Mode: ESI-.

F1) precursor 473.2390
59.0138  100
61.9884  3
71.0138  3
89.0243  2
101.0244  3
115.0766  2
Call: Tentative composition C23H37O10-. Estimated probability 0.51. Energy setting: 27.5.
Annotated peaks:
- m/z 59.0138 C2H3O2-

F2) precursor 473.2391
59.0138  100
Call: Tentative composition C23H37O10-. Estimated probability 0.51. Energy setting: 27.5.
Annotated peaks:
- m/z 59.0138 C2H3O2-

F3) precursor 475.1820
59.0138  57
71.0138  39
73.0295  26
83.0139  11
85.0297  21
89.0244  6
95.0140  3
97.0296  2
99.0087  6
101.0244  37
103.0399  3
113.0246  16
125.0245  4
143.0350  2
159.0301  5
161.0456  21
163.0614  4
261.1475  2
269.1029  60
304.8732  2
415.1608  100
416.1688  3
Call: [M+CH3COO]- of C19H28O10; a weak lead is CC1OC(OCc2ccccc2)C(O)C(OC2OC(CO)C(O)C(O)C2O)C1O or something close to it. Estimated probability 0.51. Energy setting: 27.5.
Annotated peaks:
- m/z 59.0138 C2H3O2-
- m/z 71.0138 C3H3O2-
- m/z 73.0295 C3H5O2-
- m/z 83.0139 C4H3O2-
- m/z 85.0297 C4H5O2-
- m/z 89.0244 C3H5O3-
- m/z 99.0087 C4H3O3-
- m/z 101.0244 C4H5O3-
- m/z 113.0246 C5H5O3-
- m/z 159.0301 C6H7O5-
- m/z 161.0456 C6H9O5-
- m/z 163.0614 C6H11O5-
- m/z 269.1029 C13H17O6-
- m/z 415.1608 C19H27O10- (C2H4O2 lost)

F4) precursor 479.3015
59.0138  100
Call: Ion C27H43O7-, likely [M-H]- of C27H44O7; structure open. Estimated probability 0.73. Energy setting: 27.5.
Annotated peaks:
- m/z 59.0138 C2H3O2-

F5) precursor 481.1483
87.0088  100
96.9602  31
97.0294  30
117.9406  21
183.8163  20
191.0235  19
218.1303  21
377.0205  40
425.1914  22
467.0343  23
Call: Fragments with one fitting formula: 97.0294 C5H5O2-, 87.0088 C3H3O3-. No formula scored well. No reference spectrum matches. Energy setting: 27.5.

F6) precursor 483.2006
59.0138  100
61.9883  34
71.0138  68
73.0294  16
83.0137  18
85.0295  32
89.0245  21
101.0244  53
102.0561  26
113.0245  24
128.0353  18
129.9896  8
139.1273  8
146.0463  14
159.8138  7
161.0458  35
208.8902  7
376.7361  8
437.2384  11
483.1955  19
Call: Fragments with one fitting formula: 161.0458 C6H9O5-, 146.0463 C5H8NO4-, 128.0353 C5H6NO3-, 113.0245 C5H5O3-, 102.0561 C4H8NO2-, 101.0244 C4H5O3-, 89.0245 C3H5O3-, 85.0295 C4H5O2-, 83.0137 C4H3O2-, 73.0294 C3H5O2-, 71.0138 C3H3O2-, 59.0138 C2H3O2-. Possible markers: 161.0458 (hexose fragment), 113.0245 (hexuronic acid or hexose fragment), 89.0245 (lactate). No formula scored well. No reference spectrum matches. Energy setting: 27.5.

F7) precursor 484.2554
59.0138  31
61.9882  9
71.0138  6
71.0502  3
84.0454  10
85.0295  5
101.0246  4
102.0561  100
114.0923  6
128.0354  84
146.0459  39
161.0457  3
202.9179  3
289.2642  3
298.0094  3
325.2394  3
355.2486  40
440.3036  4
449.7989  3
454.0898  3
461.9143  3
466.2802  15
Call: Tentative formulas, best first: C24H38NO9- (score 0.88, explains 82%). If right, neutral C24H39NO9, [M-H]-. Under C24H38NO9-: main product ions: 355.2486 C20H35O5-, 146.0459 C5H8NO4-, 128.0354 C5H6NO3-, 114.0923 C6H12NO-, 102.0561 C4H8NO2-, 101.0246 C4H5O3-, 85.0295 C4H5O2-, 84.0454 C4H6NO-, 71.0138 C3H3O2-, 59.0138 C2H3O2-. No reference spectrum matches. Energy setting: 27.5.

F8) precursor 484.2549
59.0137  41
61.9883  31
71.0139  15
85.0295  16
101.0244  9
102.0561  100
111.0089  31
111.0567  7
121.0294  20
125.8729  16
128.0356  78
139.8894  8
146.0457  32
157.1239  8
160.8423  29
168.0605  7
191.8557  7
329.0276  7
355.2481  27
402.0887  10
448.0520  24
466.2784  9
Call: Tentative formulas, best first: C24H38NO9- (score 0.70, explains 64%). Under C24H38NO9-: main product ions: 157.1239 C9H17O2-, 146.0457 C5H8NO4-, 128.0356 C5H6NO3-, 121.0294 C7H5O2-, 111.0089 C5H3O3-, 102.0561 C4H8NO2-, 101.0244 C4H5O3-, 85.0295 C4H5O2-, 71.0139 C3H3O2-, 59.0137 C2H3O2-. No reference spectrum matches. Energy setting: 27.5.

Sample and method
Source given for the study: Sagittaria trifolia
MS platform: Q Exactive
Title: Reference metabolome of Sagittaria trifolia, several tissues, redundant spectra removed
